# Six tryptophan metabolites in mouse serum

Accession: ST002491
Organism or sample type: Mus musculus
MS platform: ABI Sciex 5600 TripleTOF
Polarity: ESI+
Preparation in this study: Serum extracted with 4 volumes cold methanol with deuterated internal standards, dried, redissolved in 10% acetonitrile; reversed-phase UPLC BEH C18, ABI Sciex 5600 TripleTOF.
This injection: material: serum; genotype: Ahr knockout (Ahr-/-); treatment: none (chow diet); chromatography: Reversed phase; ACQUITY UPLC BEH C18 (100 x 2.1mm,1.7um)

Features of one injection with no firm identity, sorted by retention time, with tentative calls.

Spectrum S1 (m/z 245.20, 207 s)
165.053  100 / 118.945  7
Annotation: Reads as inorganic or metal-containing ion. This scan alone may not settle the call. Confidence 0.78.

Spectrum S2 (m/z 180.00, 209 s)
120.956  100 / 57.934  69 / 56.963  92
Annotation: Reads as inorganic or metal-containing ion. This scan alone may not settle the call. Confidence 0.78.

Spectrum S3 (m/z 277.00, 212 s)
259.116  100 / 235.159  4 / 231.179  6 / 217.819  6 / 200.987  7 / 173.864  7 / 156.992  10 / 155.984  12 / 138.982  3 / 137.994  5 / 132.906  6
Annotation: Reads as inorganic or metal-containing ion. This scan alone may not settle the call. Confidence 0.78.

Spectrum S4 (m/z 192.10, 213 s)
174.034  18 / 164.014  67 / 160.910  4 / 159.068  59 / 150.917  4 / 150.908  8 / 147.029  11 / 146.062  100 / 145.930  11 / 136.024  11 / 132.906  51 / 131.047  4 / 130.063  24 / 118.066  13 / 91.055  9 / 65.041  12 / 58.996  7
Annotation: Reads as inorganic or metal-containing ion. This scan alone may not settle the call. Confidence 0.78.

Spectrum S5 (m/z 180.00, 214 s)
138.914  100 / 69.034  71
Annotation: Reads as inorganic or metal-containing ion. This scan alone may not settle the call. Confidence 0.78.

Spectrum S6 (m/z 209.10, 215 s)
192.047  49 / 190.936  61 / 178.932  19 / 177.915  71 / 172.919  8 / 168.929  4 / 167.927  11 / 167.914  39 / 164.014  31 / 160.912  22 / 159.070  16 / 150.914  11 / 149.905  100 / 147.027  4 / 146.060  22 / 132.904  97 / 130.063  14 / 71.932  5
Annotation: Reads as inorganic or metal-containing ion. Confidence 0.80.

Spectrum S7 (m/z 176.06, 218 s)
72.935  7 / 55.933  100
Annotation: Reads as inorganic or metal-containing ion. This scan alone may not settle the call. Confidence 0.78.

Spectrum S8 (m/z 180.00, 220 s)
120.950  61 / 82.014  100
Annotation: Reads as inorganic or metal-containing ion. This scan alone may not settle the call. Confidence 0.78.

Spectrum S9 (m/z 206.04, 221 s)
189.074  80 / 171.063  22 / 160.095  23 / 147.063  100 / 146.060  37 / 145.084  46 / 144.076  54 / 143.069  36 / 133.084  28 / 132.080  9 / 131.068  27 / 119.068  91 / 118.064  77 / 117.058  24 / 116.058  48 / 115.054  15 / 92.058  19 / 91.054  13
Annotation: Low-mass fragments fit 91.054 C7H7+. The spectrum may be mixed.

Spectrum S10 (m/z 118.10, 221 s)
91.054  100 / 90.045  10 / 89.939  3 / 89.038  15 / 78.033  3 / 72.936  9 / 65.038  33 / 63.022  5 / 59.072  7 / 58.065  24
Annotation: Not annotated.

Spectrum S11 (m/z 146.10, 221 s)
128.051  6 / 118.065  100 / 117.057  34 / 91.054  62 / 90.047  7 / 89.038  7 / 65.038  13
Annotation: Reads as inorganic or metal-containing ion. This scan alone may not settle the call. Confidence 0.78.

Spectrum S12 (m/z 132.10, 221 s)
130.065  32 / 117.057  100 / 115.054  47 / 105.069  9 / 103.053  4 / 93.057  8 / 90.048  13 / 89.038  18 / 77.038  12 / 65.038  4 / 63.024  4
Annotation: Unknown.

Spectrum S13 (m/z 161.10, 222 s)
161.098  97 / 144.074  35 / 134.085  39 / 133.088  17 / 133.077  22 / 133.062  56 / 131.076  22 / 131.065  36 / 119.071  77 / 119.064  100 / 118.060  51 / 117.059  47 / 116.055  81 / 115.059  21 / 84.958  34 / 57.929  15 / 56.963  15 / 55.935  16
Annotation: Reads as inorganic or metal-containing ion. This scan alone may not settle the call. Confidence 0.78.

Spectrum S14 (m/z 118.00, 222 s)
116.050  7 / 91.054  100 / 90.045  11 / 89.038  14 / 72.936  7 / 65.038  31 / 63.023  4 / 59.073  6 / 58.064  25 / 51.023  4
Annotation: Reads as inorganic or metal-containing ion. This scan alone may not settle the call. Confidence 0.78.

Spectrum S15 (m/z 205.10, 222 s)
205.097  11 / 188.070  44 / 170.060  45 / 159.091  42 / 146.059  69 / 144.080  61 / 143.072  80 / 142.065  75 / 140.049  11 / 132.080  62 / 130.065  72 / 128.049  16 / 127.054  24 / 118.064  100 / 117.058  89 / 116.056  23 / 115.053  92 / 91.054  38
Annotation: Low-mass fragments fit 127.054 C10H7+.

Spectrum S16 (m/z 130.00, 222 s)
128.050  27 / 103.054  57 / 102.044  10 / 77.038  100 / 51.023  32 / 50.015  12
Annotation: Reads as inorganic or metal-containing ion. This scan alone may not settle the call. Confidence 0.78.

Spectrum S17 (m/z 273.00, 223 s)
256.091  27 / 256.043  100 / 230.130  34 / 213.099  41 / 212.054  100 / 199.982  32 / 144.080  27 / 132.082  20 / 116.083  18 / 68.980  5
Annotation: Reads as inorganic or metal-containing ion. This scan alone may not settle the call. Confidence 0.78.

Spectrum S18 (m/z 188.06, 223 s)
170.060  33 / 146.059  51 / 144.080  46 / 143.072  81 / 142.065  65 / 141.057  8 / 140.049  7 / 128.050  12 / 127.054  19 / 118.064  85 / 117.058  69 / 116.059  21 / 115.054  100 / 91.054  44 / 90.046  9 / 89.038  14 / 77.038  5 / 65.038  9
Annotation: Reads as inorganic or metal-containing ion. This scan alone may not settle the call. Confidence 0.78.

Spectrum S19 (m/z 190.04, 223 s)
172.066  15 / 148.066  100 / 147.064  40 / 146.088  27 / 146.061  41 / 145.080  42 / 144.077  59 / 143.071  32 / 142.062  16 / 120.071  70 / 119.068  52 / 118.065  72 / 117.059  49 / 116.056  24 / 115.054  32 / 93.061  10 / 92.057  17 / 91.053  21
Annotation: Reads as inorganic or metal-containing ion. This scan alone may not settle the call. Confidence 0.78.

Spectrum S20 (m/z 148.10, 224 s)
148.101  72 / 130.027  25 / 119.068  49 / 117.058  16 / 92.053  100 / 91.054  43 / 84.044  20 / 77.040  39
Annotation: Reads as inorganic or metal-containing ion. This scan alone may not settle the call. Confidence 0.77.

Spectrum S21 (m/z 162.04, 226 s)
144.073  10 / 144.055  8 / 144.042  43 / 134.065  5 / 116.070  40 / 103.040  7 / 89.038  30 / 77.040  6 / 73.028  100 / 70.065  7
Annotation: Low-mass fragments fit 89.038 C7H5+, 73.028 C3H5O2+.

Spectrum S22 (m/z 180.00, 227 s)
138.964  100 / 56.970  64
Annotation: Reads as inorganic or metal-containing ion. This scan alone may not settle the call. Confidence 0.78.

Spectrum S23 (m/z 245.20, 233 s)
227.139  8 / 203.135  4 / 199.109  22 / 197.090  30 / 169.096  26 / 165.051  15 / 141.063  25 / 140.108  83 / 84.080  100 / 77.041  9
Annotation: Reads as inorganic or metal-containing ion. This scan alone may not settle the call. Confidence 0.78.

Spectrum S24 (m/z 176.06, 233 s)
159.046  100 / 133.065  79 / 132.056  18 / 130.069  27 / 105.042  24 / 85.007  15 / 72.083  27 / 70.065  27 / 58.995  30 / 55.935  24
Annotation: Reads as inorganic or metal-containing ion. This scan alone may not settle the call. Confidence 0.78.

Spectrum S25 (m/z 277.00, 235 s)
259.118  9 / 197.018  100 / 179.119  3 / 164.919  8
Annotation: Reads as inorganic or metal-containing ion. This scan alone may not settle the call. Confidence 0.78.
